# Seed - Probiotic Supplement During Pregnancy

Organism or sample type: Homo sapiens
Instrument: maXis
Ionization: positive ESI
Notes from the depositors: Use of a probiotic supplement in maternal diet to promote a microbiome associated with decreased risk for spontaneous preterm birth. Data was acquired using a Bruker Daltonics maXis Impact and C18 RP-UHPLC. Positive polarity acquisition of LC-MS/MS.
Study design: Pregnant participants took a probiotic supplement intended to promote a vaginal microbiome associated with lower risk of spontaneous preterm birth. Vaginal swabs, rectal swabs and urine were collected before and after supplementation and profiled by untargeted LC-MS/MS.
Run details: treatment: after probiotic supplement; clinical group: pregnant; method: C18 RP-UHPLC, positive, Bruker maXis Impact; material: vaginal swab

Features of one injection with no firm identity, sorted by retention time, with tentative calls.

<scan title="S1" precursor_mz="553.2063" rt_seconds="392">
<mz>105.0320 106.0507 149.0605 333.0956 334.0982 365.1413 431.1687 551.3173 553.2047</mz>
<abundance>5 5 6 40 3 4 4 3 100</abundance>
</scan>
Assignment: Tentative composition C28H34NaO10+. This scan alone may not settle the call. Confidence 0.71.
Ranked candidates for C28H34O10 [M+Na]+: bis[2-(2-benzoyloxyethoxy)ethyl] hexanedioate, O=C(CCCCC(=O)OCCOCCOC(=O)c1ccccc1)OCCOCCOC(=O)c1ccccc1, p=34%; other, p=66%
Annotated peaks: 149.0605 C9H9O2+; 553.2047 precursor

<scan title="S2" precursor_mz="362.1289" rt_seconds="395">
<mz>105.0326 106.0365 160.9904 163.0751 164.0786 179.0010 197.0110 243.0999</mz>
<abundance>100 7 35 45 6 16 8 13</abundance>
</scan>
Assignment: No formula scored well. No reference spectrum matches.

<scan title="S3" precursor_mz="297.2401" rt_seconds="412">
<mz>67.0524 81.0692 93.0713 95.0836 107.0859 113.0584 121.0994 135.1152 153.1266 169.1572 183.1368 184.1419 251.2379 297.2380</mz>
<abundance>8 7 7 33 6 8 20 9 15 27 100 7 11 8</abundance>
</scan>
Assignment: C18H33O3+; most likely C18H32O3 as [M+H]+. No structure assigned. Confidence 0.84.
Annotated peaks: 67.0524 C5H7+; 81.0692 C6H9+; 93.0713 C7H9+; 107.0859 C8H11+; 113.0584 C6H9O2+; 135.1152 C10H15+; 153.1266 C10H17O+; 169.1572 C11H21O+; 183.1368 C11H19O2+; 251.2379 C17H31O+ (loss of CH2O2)

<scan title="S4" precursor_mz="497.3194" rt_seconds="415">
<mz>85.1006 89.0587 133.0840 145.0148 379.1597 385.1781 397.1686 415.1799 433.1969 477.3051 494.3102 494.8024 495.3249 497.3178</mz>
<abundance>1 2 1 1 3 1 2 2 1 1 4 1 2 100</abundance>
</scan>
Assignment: Fragments with one fitting formula: 89.0587 C4H9O2+, 85.1006 C6H13+. No formula scored well. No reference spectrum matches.

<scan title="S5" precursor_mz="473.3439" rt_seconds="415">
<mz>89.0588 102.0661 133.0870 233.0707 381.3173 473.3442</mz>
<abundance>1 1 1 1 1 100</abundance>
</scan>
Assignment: Tentative composition C24H50NaO7+. This scan alone may not settle the call. Confidence 0.72.
Ranked candidates for C24H50O7 [M+Na]+: Hexaethylene glycol monododecyl ether, CCCCCCCCCCCCOCCOCCOCCOCCOCCOCCO, p=34%; other, p=66%

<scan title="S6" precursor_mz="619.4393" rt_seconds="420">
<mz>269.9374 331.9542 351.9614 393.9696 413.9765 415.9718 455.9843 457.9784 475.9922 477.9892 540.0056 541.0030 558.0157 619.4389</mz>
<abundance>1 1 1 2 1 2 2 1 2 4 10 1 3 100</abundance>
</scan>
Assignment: Tentative composition C31H64NaO10+. This ion alone may not settle the call.

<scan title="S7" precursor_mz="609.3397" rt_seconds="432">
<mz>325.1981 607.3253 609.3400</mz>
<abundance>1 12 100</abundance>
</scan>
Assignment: Tentative composition C34H50NaO8+.

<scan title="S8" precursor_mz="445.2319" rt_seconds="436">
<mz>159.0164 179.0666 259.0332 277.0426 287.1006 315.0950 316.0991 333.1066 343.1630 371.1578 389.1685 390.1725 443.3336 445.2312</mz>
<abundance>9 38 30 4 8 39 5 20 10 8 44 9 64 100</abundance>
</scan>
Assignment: Tentative composition C20H39NaO7P+. Confidence 0.90.
Annotated peaks: 179.0666 C8H12NaO3+; 259.0332 C8H13NaO6P+; 277.0426 C8H15NaO7P+; 287.1006 C11H21NaO5P+; 315.0950 C12H21NaO6P+; 333.1066 C12H23NaO7P+; 343.1630 C15H29NaO5P+; 371.1578 C16H29NaO6P+ (loss of C4H10O); 389.1685 C16H31NaO7P+ (loss of C4H8); 445.2312 precursor
